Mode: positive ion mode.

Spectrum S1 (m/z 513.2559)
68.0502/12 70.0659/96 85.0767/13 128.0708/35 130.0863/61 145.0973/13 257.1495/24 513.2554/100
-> Small ions: 145.0973 C6H13N2O2+, 130.0863 C6H12NO2+, 128.0708 C6H10NO2+. RT 97 s.

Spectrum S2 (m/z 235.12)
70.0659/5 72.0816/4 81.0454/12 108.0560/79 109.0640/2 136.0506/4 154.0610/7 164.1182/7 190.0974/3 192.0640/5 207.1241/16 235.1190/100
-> Small ions: 164.1182 C9H14N3+, 154.0610 C6H8N3O2+, 108.0560 C5H6N3+. RT 86 s.

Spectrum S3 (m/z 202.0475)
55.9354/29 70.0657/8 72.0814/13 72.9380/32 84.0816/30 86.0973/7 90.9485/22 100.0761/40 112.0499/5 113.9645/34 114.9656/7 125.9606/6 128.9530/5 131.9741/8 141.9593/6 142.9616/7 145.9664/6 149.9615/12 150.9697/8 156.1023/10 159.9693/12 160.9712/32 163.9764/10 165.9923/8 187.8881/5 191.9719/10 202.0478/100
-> Not annotated. RT 59 s.

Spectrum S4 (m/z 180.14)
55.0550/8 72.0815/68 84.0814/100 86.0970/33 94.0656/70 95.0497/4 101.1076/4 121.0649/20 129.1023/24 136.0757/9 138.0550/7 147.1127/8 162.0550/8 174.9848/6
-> Small ions: 136.0757 C8H10NO+, 121.0649 C8H9O+, 94.0656 C6H8N+, 86.0970 C5H12N+, 84.0814 C5H10N+. Possible markers: 86.0970 (leucine or isoleucine immonium), 84.0814 (lysine or pipecolate immonium). RT 97 s.

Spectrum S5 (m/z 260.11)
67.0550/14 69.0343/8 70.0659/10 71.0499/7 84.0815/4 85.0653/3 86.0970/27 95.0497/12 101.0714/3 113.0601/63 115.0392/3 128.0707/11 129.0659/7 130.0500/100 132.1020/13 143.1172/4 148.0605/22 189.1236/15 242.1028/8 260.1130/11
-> Small ions: 148.0605 C5H10NO4+, 132.1020 C6H14NO2+, 129.0659 C5H9N2O2+, 95.0497 C6H7O+, 86.0970 C5H12N+. Possible markers: 86.0970 (leucine or isoleucine immonium). RT 64 s.

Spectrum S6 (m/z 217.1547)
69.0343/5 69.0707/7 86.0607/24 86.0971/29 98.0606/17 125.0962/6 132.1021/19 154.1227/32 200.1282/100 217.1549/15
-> Small ions: 154.1227 C9H16NO+, 132.1021 C6H14NO2+, 125.0962 C8H13O+, 98.0606 C5H8NO+. RT 71 s.

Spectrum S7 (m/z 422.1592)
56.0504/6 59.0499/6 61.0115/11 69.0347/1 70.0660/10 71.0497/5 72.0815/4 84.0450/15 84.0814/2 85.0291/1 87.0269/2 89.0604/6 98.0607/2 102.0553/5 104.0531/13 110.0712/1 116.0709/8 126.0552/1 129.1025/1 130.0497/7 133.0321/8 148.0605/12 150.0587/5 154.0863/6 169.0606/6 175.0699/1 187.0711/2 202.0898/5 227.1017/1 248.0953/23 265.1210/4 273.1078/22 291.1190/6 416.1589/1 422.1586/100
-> Small ions: 169.0606 C7H9N2O3+, 154.0863 C8H12NO2+, 148.0605 C5H10NO4+, 130.0497 C5H8NO3+, 126.0552 C6H8NO2+, 116.0709 C5H10NO2+, 102.0553 C4H8NO2+, 98.0607 C5H8NO+, 84.0814 C5H10N+, 84.0450 C4H6NO+, 71.0497 C4H7O+. Possible markers: 84.0450 (glutamate or glutamine fragment). RT 88 s.

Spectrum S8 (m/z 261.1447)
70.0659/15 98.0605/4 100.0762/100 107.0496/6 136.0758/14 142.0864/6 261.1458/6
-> Small ions: 142.0864 C7H12NO2+, 107.0496 C7H7O+, 100.0762 C5H10NO+. RT 88 s.

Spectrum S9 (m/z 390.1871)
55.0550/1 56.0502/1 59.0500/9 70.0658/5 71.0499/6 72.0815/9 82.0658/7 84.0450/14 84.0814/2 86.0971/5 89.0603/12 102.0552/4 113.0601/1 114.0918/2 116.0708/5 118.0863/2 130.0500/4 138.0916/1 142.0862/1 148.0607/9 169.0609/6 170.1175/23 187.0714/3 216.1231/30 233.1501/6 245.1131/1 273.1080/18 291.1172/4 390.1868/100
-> Small ions: 170.1175 C9H16NO2+, 169.0609 C7H9N2O3+, 148.0607 C5H10NO4+, 130.0500 C5H8NO3+, 118.0863 C5H12NO2+, 116.0708 C5H10NO2+, 114.0918 C6H12NO+, 102.0552 C4H8NO2+, 89.0603 C4H9O2+, 84.0814 C5H10N+, 84.0450 C4H6NO+. Possible markers: 89.0603 (polyethylene glycol unit), 84.0450 (glutamate or glutamine fragment). RT 94 s.

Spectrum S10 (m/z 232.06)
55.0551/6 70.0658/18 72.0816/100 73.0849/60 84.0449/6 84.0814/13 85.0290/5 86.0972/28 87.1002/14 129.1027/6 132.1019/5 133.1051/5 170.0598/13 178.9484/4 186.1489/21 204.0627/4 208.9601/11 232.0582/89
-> Small ions: 84.0449 C4H6NO+. RT 58 s.

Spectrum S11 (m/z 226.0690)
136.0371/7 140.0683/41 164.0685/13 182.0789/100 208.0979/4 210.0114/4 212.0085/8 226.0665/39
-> No annotation. RT 71 s.

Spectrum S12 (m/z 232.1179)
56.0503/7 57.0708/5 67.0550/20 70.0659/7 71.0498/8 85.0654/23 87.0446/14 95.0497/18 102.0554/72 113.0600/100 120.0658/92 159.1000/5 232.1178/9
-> Small ions: 120.0658 C4H10NO3+, 113.0600 C6H9O2+, 102.0554 C4H8NO2+, 95.0497 C6H7O+, 87.0446 C4H7O2+. RT 94 s.

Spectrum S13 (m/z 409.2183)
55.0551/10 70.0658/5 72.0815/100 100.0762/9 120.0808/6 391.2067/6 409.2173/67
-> Small ions: 120.0808 C8H10N+, 100.0762 C5H10NO+. RT 87 s.

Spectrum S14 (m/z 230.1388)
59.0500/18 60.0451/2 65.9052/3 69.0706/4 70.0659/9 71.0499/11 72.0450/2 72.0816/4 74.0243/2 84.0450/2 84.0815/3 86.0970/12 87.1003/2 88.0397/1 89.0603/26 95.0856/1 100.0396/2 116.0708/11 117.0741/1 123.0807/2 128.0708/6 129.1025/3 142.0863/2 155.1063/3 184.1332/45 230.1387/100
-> Small ions: 128.0708 C6H10NO2+, 123.0807 C8H11O+, 116.0708 C5H10NO2+, 89.0603 C4H9O2+, 86.0970 C5H12N+. Possible markers: 89.0603 (polyethylene glycol unit), 86.0970 (leucine or isoleucine immonium). RT 93 s.

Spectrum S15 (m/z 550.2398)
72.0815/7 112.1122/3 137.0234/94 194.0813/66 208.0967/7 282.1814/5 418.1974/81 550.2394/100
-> No annotation. RT 99 s.

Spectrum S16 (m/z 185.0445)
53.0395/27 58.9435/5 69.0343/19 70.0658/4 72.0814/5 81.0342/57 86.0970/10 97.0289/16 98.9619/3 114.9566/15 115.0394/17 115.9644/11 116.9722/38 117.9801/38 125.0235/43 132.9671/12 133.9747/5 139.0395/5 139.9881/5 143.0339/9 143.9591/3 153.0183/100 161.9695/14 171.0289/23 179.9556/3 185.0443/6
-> Small ions: 171.0289 C7H7O5+, 143.0339 C6H7O4+, 125.0235 C6H5O3+, 115.0394 C5H7O3+, 97.0289 C5H5O2+. RT 83 s.

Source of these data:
Source: Penicillium viridicatum
Acquired on: Q Exactive Plus
Preparation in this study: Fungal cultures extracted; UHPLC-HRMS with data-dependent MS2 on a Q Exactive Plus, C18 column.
Method: UHPLC-HRMS ddMS2 C18 Q Exactive Plus
Dataset: environmental fungi dataset 01
Accession: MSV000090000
